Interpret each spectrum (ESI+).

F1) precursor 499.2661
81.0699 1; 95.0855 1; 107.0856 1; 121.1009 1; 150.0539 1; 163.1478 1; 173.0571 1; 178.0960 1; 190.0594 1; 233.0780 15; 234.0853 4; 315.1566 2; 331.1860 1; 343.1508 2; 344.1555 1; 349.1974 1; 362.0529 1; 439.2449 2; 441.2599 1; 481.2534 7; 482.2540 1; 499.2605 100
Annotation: Precursor loses C2H4O2 to 439.2449. Low-mass fragments fit 163.1478 C12H19+, 107.0856 C8H11+, 95.0855 C7H11+, 81.0699 C6H9+. No formula scored well. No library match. Elutes at 5.0 min.

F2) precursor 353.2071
95.0854 59 = C7H11+; 97.1011 60 = C7H13+; 115.0864 20 = C5H11N2O+; 123.0802 100 = C8H11O+; 136.0616 19; 140.0703 45 = C7H10NO2+; 141.0657 57 = C6H9N2O2+; 165.1269 76 = C11H17O+; 187.0713 20 = C7H11N2O4+; 220.1193 19; 226.9813 32; 233.9846 28; 250.9883 30; 251.9946 39; 255.0083 18; 257.1123 25 = C11H17N2O5+ loss of C7H12; 264.1586 37 = C15H22NO3+ loss of C3H7NO2; 288.0381 21; 289.0321 54; 300.0384 19; 301.0309 58; 353.2050 77 = C18H29N2O5+ (precursor)
Annotation: Best ion formula, uncertain: C18H29N2O5+. A better scan would help confirm this. Elutes at 2.0 min.

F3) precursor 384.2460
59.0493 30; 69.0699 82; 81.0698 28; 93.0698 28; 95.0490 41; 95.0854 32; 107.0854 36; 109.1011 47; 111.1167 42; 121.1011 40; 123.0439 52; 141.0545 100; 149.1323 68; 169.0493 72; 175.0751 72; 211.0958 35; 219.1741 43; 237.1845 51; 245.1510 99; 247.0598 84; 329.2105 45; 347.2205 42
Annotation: Low-mass fragments fit 169.0493 C8H9O4+, 149.1323 C11H17+, 141.0545 C7H9O3+, 123.0439 C7H7O2+, 111.1167 C8H15+, 109.1011 C8H13+, 107.0854 C8H11+, 95.0854 C7H11+, 95.0490 C6H7O+, 93.0698 C7H9+, 81.0698 C6H9+, 69.0699 C5H9+, 59.0493 C3H7O+. No formula scored well. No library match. Elutes at 4.1 min.

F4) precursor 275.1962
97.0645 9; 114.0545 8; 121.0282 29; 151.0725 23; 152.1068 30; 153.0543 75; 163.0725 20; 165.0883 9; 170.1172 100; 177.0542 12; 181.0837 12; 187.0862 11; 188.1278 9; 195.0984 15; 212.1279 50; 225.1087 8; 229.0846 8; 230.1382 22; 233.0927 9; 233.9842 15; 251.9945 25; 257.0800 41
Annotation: Best ion formula, uncertain: C13H27N2O4+. Elutes at 2.5 min.

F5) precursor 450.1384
81.0334 14 = C5H5O+; 95.0490 21 = C6H7O+; 97.0647 32 = C6H9O+; 99.0439 13 = C5H7O2+; 121.0646 63 = C8H9O+; 137.0457 21; 139.0752 31 = C8H11O2+; 146.0598 27 = C9H8NO+; 148.0391 100 = C8H6NO2+; 190.0496 21 = C10H8NO3+; 194.0446 30 = C9H8NO4+; 212.0703 44 = C13H10NO2+; 226.0859 21 = C14H12NO2+; 230.0809 33 = C13H12NO3+; 232.0602 24 = C12H10NO4+; 268.0964 28 = C16H14NO3+; 286.1069 19 = C16H16NO4+; 296.0912 13 = C17H14NO4+; 304.1174 47 = C16H18NO5+; 417.1870 24; 419.2035 19; 431.2029 29
Annotation: Best ion formula, uncertain: C21H24NO10+. Elutes at 4.5 min.

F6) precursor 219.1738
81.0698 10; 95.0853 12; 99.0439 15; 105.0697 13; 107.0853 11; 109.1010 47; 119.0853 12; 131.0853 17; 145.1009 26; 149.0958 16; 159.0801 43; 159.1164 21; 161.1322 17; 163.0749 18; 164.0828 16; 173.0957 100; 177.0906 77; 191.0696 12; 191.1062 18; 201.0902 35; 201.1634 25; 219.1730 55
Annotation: Ion formula C15H23O+; adduct and structure open. Elutes at 3.4 min.

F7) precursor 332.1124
81.0698 11 = C6H9+; 84.0807 6 = C5H10N+; 95.0854 4 = C7H11+; 123.1166 22; 143.0940 21; 145.0493 6 = C6H9O4+; 159.0650 7 = C7H11O4+; 163.0724 25; 177.0883 7; 190.1243 9; 193.0832 13; 196.0601 10 = C9H10NO4+; 202.1073 20; 216.1228 16; 223.0935 7; 229.0847 8 = C14H13O3+; 250.1536 8; 255.0647 25 = C15H11O4+ loss of C2H7NO2; 273.0755 51 = C15H13O5+ loss of C2H5NO; 274.0788 4; 291.1202 10; 332.1124 100 = C17H18NO6+ (precursor)
Annotation: Best ion formula, uncertain: C17H18NO6+. Elutes at 3.6 min.

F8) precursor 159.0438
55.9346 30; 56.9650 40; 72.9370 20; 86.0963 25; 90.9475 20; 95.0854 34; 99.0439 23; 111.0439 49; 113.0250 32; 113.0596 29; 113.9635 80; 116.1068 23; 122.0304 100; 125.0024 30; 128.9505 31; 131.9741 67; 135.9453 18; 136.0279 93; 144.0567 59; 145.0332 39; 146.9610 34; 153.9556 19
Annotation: No formula scored well. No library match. Elutes at 2.1 min.

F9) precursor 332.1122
97.0283 14 = C5H5O2+; 99.0439 5 = C5H7O2+; 109.1010 5 = C8H13+; 118.0649 5 = C8H8N+; 132.0442 10 = C8H6NO+; 134.0598 5 = C8H8NO+; 144.0805 5 = C10H10N+; 146.0598 7 = C9H8NO+; 153.0543 7 = C8H9O3+; 160.0391 6 = C9H6NO2+; 160.0754 11 = C10H10NO+; 162.0546 16 = C9H8NO2+; 162.0909 8 = C10H12NO+; 172.0753 23 = C11H10NO+; 178.0496 8 = C9H8NO3+; 190.0859 18 = C11H12NO2+; 200.0703 25 = C12H10NO2+; 218.0807 83 = C12H12NO3+; 219.0844 6; 314.0474 100; 315.0504 13
Annotation: C17H18NO6+; most likely C17H17NO6 as [M+H]+. No structure assigned. Elutes at 4.7 min.

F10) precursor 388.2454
55.0545 12 = C4H7+; 69.0698 23 = C5H9+; 97.1010 100 = C7H13+; 115.0867 10 = C5H11N2O+; 121.0280 11 = C7H5O2+; 123.0800 12 = C8H11O+; 129.0542 36 = C6H9O3+; 141.0655 12 = C6H9N2O2+; 141.0908 33 = C8H13O2+; 142.0862 13 = C7H12NO2+; 147.0650 29 = C6H11O4+; 167.1426 12 = C11H19O+; 238.1438 21 = C13H20NO3+; 243.0086 11; 255.0076 42; 264.1576 29; 282.1695 29 = C15H24NO4+; 322.9999 14; 335.1955 57 = C18H27N2O4+ loss of 2 H2O + NH3; 342.2071 10; 353.2046 23; 371.2153 27
Annotation: C18H34N3O6+; most likely C18H30N2O6 as [M+NH4]+. No structure assigned. Elutes at 2.0 min.

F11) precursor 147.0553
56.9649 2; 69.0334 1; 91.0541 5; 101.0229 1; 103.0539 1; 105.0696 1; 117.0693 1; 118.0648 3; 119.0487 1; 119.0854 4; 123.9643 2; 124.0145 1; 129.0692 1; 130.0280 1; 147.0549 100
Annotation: C8H7N2O+; most likely C8H6N2O as [M+H]+. No structure assigned. Elutes at 1.3 min.

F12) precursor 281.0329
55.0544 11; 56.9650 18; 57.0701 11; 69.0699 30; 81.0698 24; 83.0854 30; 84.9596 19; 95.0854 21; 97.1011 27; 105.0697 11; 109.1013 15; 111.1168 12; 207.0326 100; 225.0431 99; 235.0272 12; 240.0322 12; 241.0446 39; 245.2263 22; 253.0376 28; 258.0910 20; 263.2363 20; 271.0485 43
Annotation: Likely metal adduct ion. Elutes at 2.1 min.

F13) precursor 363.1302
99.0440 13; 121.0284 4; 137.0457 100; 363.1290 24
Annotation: Low-mass fragments fit 137.0457 C5H5N4O+, 99.0440 C5H7O2+. No formula scored well. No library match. Elutes at 1.3 min.

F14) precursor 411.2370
81.0697 38 = C6H9+; 93.0697 25 = C7H9+; 95.0854 51 = C7H11+; 107.0854 40 = C8H11+; 109.1010 32 = C8H13+; 119.0854 38 = C9H11+; 123.0438 37 = C7H7O2+; 133.1010 35 = C10H13+; 139.0388 77 = C7H7O3+; 147.1165 38 = C11H15+; 153.0544 100 = C8H9O3+; 175.1478 36 = C13H19+; 185.1322 26 = C14H17+; 193.1583 29 = C13H21O+; 203.1427 35 = C14H19O+; 221.1532 58 = C14H21O2+; 325.1793 40 = C21H25O3+ loss of CH10O4; 343.1895 43 = C21H27O4+ loss of CH8O3; 347.2207 31 = C21H31O4+ loss of CH2O2 + H2O; 357.2054 28 = C22H29O4+ loss of 3 H2O; 369.1969 30; 411.2355 50 = C22H35O7+ (precursor)
Annotation: C22H35O7+; most likely C22H34O7 as [M+H]+. No structure assigned. Elutes at 4.6 min.

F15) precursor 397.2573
69.0698 24 = C5H9+; 81.0698 32 = C6H9+; 85.0647 20 = C5H9O+; 95.0854 29 = C7H11+; 99.0803 22 = C6H11O+; 107.0853 22 = C8H11+; 109.1010 41 = C8H13+; 119.0854 23 = C9H11+; 121.1010 17; 123.0439 25 = C7H7O2+; 127.1117 18 = C8H15O+; 133.1011 17 = C10H13+; 139.0388 22 = C7H7O3+; 145.1010 28 = C11H13+; 153.0544 30 = C8H9O3+; 187.1479 17 = C14H19+; 201.0910 18 = C13H13O2+; 329.2109 19 = C21H29O3+ loss of CH8O3; 343.1898 46; 361.2015 55; 379.2492 46; 397.2574 100 = C22H37O6+ (precursor)
Annotation: C22H37O6+; most likely C22H36O6 as [M+H]+. No structure assigned. Elutes at 3.7 min.

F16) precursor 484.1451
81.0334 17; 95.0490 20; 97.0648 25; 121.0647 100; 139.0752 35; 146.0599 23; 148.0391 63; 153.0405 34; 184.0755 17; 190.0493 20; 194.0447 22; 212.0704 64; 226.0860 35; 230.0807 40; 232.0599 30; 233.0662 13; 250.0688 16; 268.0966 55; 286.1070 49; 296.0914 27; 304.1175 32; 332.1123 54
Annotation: Candidate ion formulas, none certain: C21H26NO12+ (91% of fragment height). If C21H26NO12+: fragment formulas: 332.1123 C17H18NO6+, 304.1175 C16H18NO5+, 286.1070 C16H16NO4+, 268.0966 C16H14NO3+, 232.0599 C12H10NO4+, 230.0807 C13H12NO3+, 226.0860 C14H12NO2+, 212.0704 C13H10NO2+, 194.0447 C9H8NO4+, 190.0493 C10H8NO3+, 184.0755 C12H10NO+, 148.0391 C8H6NO2+, 146.0599 C9H8NO+, 139.0752 C8H11O2+, 121.0647 C8H9O+, 97.0648 C6H9O+, 95.0490 C6H7O+, 81.0334 C5H5O+. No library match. Elutes at 4.2 min.

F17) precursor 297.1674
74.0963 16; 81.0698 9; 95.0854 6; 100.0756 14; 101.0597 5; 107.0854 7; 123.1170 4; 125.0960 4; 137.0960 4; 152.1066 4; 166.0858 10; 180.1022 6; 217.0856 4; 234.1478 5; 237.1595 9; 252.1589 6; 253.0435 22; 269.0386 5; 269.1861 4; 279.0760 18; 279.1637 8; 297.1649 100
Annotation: Low-mass fragments fit 152.1066 C9H14NO+, 125.0960 C8H13O+, 123.1170 C9H15+, 107.0854 C8H11+, 101.0597 C5H9O2+, 100.0756 C5H10NO+, 95.0854 C7H11+, 81.0698 C6H9+, 74.0963 C4H12N+. No formula scored well. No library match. Elutes at 3.6 min.

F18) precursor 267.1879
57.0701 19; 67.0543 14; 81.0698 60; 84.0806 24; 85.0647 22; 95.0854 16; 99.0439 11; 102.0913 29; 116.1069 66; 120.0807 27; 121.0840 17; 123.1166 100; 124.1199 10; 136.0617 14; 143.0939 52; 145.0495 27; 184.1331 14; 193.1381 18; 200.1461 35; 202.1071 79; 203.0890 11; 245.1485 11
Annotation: Low-mass fragments fit 123.1166 C9H15+, 120.0807 C8H10N+, 95.0854 C7H11+, 84.0806 C5H10N+, 81.0698 C6H9+, 67.0543 C5H7+, 57.0701 C4H9+. Commonly read as 120.0807 (phenylalanine immonium), 84.0806 (lysine or pipecolate immonium), though other structures fit. No formula scored well. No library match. Elutes at 2.9 min.

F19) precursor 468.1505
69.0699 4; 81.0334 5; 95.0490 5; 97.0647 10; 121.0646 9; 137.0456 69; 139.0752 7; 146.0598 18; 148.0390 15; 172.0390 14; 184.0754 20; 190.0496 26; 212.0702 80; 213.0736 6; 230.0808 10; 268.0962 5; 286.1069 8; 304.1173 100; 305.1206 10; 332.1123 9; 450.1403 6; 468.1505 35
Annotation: Candidate ion formulas, none certain: C22H22N5O7+ (100% of fragment height). The first would be C22H21N5O7 as [M+H]+. If C22H22N5O7+: assigned ions: 450.1403 C22H20N5O6+, 332.1123 C17H18NO6+, 304.1173 C16H18NO5+, 286.1069 C16H16NO4+, 268.0962 C16H14NO3+, 230.0808 C13H12NO3+, 212.0702 C13H10NO2+, 190.0496 C10H8NO3+, 184.0754 C12H10NO+, 172.0390 C10H6NO2+, 148.0390 C8H6NO2+, 146.0598 C9H8NO+, 139.0752 C8H11O2+, 137.0456 C5H5N4O+, 121.0646 C8H9O+, 97.0647 C6H9O+, 95.0490 C6H7O+, 81.0334 C5H5O+, 69.0699 C5H9+. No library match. Elutes at 4.1 min.

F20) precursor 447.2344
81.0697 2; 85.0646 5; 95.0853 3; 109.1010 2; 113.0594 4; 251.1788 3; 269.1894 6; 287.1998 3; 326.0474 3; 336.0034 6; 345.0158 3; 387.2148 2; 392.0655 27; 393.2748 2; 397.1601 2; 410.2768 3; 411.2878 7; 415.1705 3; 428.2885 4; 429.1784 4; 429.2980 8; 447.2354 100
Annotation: Best ion formula, uncertain: C23H36NaO7+. Elutes at 5.1 min.

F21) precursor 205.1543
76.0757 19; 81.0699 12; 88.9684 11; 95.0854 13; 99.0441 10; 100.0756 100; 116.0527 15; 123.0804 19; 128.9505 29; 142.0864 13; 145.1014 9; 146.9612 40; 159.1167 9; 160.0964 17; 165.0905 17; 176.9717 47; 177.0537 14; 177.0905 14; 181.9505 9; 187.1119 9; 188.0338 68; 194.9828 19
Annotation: Best ion formula, uncertain: C9H21N2O3+. Elutes at 0.6 min.

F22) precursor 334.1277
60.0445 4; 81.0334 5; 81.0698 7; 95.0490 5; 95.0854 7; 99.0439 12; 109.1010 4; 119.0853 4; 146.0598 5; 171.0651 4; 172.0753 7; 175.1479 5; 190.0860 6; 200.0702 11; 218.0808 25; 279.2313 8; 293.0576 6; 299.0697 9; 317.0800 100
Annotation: Ion formula C17H20NO6+; adduct and structure open. A better scan would help confirm this. Elutes at 4.5 min.

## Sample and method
Sample origin: Alternaria
MS platform: Q Exactive
Preparation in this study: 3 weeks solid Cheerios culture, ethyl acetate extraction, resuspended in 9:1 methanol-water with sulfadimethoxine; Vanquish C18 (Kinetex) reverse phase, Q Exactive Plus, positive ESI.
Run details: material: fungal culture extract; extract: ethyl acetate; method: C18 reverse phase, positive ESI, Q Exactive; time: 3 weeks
Dataset: Chemical and Genetic Fungal Diversity
